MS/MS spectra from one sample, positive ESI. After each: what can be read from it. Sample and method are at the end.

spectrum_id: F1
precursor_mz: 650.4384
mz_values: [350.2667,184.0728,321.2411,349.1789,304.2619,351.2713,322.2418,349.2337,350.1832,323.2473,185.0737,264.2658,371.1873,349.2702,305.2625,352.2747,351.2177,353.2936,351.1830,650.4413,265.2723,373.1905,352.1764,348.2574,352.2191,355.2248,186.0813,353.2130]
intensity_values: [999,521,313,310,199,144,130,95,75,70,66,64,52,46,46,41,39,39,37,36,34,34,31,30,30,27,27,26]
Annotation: Tentatively the lipid PC 25:1;O (C33H64NO9P, [M+H]+). Estimated probability 0.67. RT 473 s.

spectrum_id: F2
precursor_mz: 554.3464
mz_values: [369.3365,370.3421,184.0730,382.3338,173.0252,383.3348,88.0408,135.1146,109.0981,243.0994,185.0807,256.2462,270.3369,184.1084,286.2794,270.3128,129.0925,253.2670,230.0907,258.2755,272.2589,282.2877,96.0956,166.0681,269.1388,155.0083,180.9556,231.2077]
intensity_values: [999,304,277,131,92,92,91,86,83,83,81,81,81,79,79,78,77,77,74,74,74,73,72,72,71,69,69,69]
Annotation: Likely the lipid LPS 20:0 (C26H52NO9P, [M+H]+). Estimated probability 0.75. RT 486 s.
Peak formulas, by exact mass: m/z 185.0807 C9H13O4+; m/z 243.0994 C8H20O6P+; m/z 269.1388 C14H21O5+; m/z 272.2589 C16H34NO2+; m/z 369.3365 C23H45O3+ (loss of C3H8NO6P); m/z 382.3338 C23H44NO3+ (loss of C3H9O6P)

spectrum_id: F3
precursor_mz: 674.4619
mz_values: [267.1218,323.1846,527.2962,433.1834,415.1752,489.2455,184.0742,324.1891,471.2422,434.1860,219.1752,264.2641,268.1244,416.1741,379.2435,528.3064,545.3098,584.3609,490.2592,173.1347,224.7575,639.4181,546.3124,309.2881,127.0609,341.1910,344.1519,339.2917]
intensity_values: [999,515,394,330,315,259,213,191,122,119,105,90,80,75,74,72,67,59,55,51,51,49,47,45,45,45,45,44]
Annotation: [M+NH4]+ of C39H60O8; best candidate, uncertain: CC(C)(C)c1cc(CCC(=O)OCC(CO)(CO)COC(=O)CCc2cc(C(C)(C)C)c(O)c(C(C)(C)C)c2)cc(C(C)(C)C)c1O. A better scan would help confirm this. Estimated probability 0.64. RT 517 s.
Possible structures for C39H60O8 [M+NH4]+ (probability): 64% CC(C)(C)c1cc(CCC(=O)OCC(CO)(CO)COC(=O)CCc2cc(C(C)(C)C)c(O)c(C(C)(C)C)c2)cc(C(C)(C)C)c1O; 36% other
Peak formulas, by exact mass: m/z 219.1752 C15H23O+; m/z 267.1218 C14H19O5+; m/z 323.1846 C18H27O5+; m/z 341.1910 C25H25O+; m/z 545.3098 C31H45O8+ (loss of C8H19N)

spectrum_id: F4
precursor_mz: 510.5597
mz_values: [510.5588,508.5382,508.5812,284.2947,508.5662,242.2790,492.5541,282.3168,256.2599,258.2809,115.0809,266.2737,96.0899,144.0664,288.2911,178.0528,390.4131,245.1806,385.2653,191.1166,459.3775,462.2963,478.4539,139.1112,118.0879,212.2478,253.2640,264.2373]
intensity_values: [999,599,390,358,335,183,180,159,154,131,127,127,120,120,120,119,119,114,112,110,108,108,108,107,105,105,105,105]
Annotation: Best ion formula, uncertain: C34H72NO+. A better scan would help confirm this. Much of the strong signal is not assigned to this ion. RT 525 s.

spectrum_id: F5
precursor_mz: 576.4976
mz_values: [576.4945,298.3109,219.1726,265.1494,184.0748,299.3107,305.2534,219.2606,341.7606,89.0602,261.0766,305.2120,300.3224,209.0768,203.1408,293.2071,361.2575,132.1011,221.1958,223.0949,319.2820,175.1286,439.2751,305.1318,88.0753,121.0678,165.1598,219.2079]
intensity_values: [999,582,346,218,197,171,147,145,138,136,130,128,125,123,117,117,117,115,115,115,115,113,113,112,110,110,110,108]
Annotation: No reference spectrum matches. Formula: undetermined. By mass alone: 89.0602 C4H9O2+, 88.0753 C4H10NO+. Often a marker: 89.0602 (polyethylene glycol unit); isomers are possible. RT 532 s.

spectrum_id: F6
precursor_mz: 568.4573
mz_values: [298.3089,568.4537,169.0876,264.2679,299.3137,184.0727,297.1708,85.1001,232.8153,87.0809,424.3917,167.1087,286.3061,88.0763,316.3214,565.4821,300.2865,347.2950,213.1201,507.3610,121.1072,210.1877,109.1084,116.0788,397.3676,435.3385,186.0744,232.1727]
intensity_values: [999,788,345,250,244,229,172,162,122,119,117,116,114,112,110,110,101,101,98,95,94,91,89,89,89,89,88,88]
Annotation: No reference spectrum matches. Formula: undetermined. By mass alone: 88.0763 C4H10NO+, 87.0809 C5H11O+. RT 532 s.

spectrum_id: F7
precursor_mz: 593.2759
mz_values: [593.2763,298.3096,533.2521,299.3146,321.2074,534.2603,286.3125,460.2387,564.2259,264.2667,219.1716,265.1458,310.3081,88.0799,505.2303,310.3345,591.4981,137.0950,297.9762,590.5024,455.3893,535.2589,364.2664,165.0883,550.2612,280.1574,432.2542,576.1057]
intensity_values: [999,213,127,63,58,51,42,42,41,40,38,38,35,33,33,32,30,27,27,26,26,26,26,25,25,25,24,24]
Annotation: Best ion formula, uncertain: C35H37N4O5+. A better scan would help confirm this. RT 536 s.

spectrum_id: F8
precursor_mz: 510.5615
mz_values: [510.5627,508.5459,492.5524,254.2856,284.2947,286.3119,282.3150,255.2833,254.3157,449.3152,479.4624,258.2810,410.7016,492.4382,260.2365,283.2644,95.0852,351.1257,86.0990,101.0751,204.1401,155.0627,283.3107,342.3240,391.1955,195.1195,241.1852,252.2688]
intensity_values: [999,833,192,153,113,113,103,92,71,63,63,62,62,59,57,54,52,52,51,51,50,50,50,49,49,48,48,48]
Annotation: Best ion formula, uncertain: C34H72NO+. RT 555 s.

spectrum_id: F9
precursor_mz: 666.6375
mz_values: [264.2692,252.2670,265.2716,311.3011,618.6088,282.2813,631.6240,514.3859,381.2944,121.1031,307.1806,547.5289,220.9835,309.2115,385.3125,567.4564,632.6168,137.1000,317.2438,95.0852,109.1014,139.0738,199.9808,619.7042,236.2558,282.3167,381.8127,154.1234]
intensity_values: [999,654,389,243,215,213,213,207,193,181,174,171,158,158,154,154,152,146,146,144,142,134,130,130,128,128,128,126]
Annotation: Likely the lipid Cer 42:1;O3 (C42H83NO4, [M+H]+). RT 559 s.

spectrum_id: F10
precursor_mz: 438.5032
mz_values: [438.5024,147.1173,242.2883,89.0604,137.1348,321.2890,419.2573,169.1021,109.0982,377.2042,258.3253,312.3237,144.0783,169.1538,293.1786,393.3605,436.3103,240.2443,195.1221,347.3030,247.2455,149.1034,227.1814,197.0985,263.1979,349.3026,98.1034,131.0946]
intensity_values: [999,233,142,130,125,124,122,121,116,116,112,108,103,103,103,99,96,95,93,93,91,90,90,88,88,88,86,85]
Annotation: Best ion formula, uncertain: C30H64N+. RT 562 s.

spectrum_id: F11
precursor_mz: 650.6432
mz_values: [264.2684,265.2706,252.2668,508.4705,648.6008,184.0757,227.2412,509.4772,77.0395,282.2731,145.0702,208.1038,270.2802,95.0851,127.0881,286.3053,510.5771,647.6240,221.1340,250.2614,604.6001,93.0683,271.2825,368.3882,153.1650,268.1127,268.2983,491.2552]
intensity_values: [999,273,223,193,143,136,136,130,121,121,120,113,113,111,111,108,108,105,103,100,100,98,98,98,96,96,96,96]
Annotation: Likely formula C42H83NO3 ([M+H]+, ion C42H84NO3+). RT 566 s.

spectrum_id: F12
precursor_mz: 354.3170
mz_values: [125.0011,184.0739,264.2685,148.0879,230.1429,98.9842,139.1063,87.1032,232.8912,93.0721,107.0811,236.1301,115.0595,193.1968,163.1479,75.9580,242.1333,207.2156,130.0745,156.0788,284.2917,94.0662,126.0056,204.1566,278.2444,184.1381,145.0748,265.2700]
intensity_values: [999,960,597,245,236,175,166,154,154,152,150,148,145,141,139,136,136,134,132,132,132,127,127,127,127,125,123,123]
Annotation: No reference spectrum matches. Formula: undetermined. By mass alone: 163.1479 C12H19+, 107.0811 C3H11N2O2+. RT 574 s.

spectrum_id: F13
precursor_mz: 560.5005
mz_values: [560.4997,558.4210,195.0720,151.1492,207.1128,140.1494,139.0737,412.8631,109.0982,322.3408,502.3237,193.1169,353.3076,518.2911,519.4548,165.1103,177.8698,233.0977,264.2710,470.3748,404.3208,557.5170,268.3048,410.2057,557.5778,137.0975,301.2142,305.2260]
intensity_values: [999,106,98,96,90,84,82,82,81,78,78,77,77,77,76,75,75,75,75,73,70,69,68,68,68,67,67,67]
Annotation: Ion formula C34H67NNaO3+; adduct and structure open. This ion alone may not settle the call. RT 576 s.

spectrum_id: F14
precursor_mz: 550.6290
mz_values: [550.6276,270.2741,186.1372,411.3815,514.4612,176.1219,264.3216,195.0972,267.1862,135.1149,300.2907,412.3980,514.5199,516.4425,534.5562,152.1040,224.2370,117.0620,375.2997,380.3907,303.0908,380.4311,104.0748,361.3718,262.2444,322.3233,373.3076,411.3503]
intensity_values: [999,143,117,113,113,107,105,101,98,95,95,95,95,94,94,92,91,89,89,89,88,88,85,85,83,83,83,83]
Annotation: Best ion formula, uncertain: C38H80N+. RT 582 s.

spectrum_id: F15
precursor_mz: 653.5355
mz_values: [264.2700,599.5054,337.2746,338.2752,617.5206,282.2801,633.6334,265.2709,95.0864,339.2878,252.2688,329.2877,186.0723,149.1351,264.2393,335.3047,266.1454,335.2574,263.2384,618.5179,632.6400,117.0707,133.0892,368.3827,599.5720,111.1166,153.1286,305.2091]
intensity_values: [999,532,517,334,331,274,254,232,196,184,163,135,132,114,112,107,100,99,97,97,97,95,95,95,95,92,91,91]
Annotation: Best ion formula, uncertain: C39H73O7+. A better scan would help confirm this. Much of the strong signal is not assigned to this ion. RT 598 s.

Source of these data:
Species named by the depositors: Homo sapiens
MS platform: maXis
Sample metadata: food sample: FF13; material: fermented food
Study: CF Sputum vs. Food
